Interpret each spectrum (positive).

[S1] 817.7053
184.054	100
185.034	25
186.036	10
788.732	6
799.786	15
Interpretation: Best ion formula, uncertain: C47H96N2O6P+. The selected precursor is its M+2 isotope peak. Elutes at 23.6 min.

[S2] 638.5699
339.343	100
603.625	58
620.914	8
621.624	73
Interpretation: The ion is C39H76NO5+. A better scan would help confirm this. Some main peaks are unassigned, so the spectrum may be mixed. Elutes at 23.4 min.

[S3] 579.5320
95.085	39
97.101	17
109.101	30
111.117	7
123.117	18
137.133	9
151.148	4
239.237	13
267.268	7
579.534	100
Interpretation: Best ion formula, uncertain: C37H71O4+. Elutes at 24.3 min.
Peak formulas, by exact mass: 95.085: C7H11+; 97.101: C7H13+; 109.101: C8H13+; 111.117: C8H15+; 123.117: C9H15+; 137.133: C10H17+; 151.148: C11H19+; 239.237: C16H31O+; 267.268: C18H35O+; 579.534: C37H71O4+ precursor

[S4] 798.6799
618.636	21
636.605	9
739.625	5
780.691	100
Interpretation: Best ion formula, uncertain: C47H92NO8+. Some main peaks are unassigned, so the spectrum may be mixed. Elutes at 24.0 min.

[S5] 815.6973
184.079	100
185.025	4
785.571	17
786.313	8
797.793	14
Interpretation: The ion is C47H96N2O6P+. Some main peaks are unassigned, so the spectrum may be mixed. Elutes at 23.7 min.

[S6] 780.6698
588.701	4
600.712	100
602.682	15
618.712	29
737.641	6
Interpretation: The ion is C47H90NO7+. A better scan would help confirm this. Some main peaks are unassigned, so the spectrum may be mixed. Elutes at 24.0 min.

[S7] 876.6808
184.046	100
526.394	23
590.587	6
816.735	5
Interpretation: Best ion formula, uncertain: C52H95NO7P+. A better scan would help confirm this. Elutes at 23.8 min.

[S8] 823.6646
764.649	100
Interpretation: The ion is C46H93N2NaO6P+. A better scan would help confirm this. Elutes at 24.0 min.

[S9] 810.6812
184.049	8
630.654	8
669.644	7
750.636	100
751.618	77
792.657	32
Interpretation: Best ion formula, uncertain: C48H92NO8+. A better scan would help confirm this. Elutes at 23.6 min.

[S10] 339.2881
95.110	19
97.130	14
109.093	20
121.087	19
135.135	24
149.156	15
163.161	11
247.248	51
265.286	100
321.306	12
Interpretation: Best ion formula, uncertain: C21H39O3+. A better scan would help confirm this. Elutes at 23.4 min.

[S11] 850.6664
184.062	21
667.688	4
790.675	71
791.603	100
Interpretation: Best ion formula, uncertain: C50H93NO7P+. A better scan would help confirm this. Elutes at 23.9 min.

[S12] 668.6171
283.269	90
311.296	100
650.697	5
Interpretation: The ion is C41H82NO5+. Elutes at 23.9 min.

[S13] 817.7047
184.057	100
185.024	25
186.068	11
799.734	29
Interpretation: Best ion formula, uncertain: C47H96N2O6P+. The selected precursor is its M+2 isotope peak. Elutes at 24.4 min.

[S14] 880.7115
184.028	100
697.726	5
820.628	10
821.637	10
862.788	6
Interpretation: Best ion formula, uncertain: C52H99NO7P+. A better scan would help confirm this. Elutes at 24.3 min.
Peak formulas, by exact mass: 184.028: C8H9O3P+•

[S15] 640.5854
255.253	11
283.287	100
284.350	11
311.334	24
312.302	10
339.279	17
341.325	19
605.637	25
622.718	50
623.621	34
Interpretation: Best ion formula, uncertain: C39H78NO5+. Elutes at 24.4 min.

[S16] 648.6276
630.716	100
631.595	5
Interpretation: Best ion formula, uncertain: C42H82NO3+. This ion alone may not settle the call. Some main peaks are unassigned, so the spectrum may be mixed. Elutes at 24.5 min.

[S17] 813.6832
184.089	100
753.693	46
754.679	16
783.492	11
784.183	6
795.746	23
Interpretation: Likely the lipid SM 42:2;O2 (C47H93N2O6P, [M+H]+). A better scan would help confirm this. Elutes at 23.7 min.

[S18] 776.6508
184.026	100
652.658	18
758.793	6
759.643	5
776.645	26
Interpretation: Best ion formula, uncertain: C44H91NO7P+. A better scan would help confirm this. Some main peaks are unassigned, so the spectrum may be mixed. Elutes at 23.9 min.

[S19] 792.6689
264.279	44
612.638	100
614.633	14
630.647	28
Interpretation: The ion is C48H90NO7+. A better scan would help confirm this. Elutes at 23.5 min.

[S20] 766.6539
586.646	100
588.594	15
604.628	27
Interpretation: The ion is C46H88NO7+. A better scan would help confirm this. Elutes at 23.6 min.

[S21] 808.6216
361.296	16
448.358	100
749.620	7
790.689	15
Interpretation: The ion is C47H87NO7P+. A better scan would help confirm this. Elutes at 24.2 min.

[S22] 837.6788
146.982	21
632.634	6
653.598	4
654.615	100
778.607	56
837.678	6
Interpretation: Likely the lipid SM 42:1;O2 (C47H95N2O6P, [M+Na]+). Elutes at 23.6 min.
Peak formulas, by exact mass: 146.982: C2H5NaO4P+; 632.634: C42H82NO2+; 654.615: C42H81NNaO2+; 778.607: C44H86NNaO6P+; 837.678: C47H95N2NaO6P+ precursor

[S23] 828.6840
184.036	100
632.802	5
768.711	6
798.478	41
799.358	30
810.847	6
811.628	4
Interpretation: Lipid PC O-40:2 (C48H94NO7P, [M+H]+); chains and positions are not fixed. A better scan would help confirm this. Elutes at 24.2 min.
Peak formulas, by exact mass: 184.036: C4H11NO5P+

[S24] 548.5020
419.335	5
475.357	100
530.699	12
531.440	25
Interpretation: The ion is C35H66NO3+. A better scan would help confirm this. Some main peaks are unassigned, so the spectrum may be mixed. Elutes at 23.5 min.

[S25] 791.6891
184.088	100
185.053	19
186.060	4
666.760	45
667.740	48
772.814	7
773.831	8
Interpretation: Best ion formula, uncertain: C45H94N2O6P+. The selected precursor is its M+2 isotope peak. Elutes at 23.7 min.

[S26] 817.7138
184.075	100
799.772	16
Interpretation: Likely the lipid SM 42:0;O2 (C47H97N2O6P, [M+H]+). Elutes at 24.6 min.
Peak formulas, by exact mass: 184.075: C12H10NO+

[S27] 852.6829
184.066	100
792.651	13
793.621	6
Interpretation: Best ion formula, uncertain: C50H95NO7P+. A better scan would help confirm this. Elutes at 24.0 min.

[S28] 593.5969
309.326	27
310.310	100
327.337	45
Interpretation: [M+H]+ of C38H76N2O2; probably CCCCCCCCCCCCCCCCCC(=O)NCCNC(=O)CCCCCCCCCCCCCCCCC or a near isomer. Class: Fatty Acyls. Elutes at 24.0 min.
Peak formulas, by exact mass: 309.326: C20H41N2+; 310.310: C20H40NO+; 327.337: C20H43N2O+
Possible structures for C38H76N2O2 [M+H]+ (probability): CCCCCCCCCCCCCCCCCC(=O)NCCNC(=O)CCCCCCCCCCCCCCCCC, p=0.75; none of these, p=0.25

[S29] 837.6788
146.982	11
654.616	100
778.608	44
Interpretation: Likely the lipid SM 42:1;O2 (C47H95N2O6P, [M+Na]+). Elutes at 24.3 min.
Peak formulas, by exact mass: 146.982: C2H5NaO4P+; 778.608: C44H86NNaO6P+

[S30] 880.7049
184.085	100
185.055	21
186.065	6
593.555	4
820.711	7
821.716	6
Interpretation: Best ion formula, uncertain: C52H97NO7P+. The selected precursor is its M+2 isotope peak. Elutes at 24.0 min.

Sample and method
Mass spectrometer: LTQ Velos ETD
Run type: pooled QC
Method: LC-MS/MS lipidomics positive mode
Study: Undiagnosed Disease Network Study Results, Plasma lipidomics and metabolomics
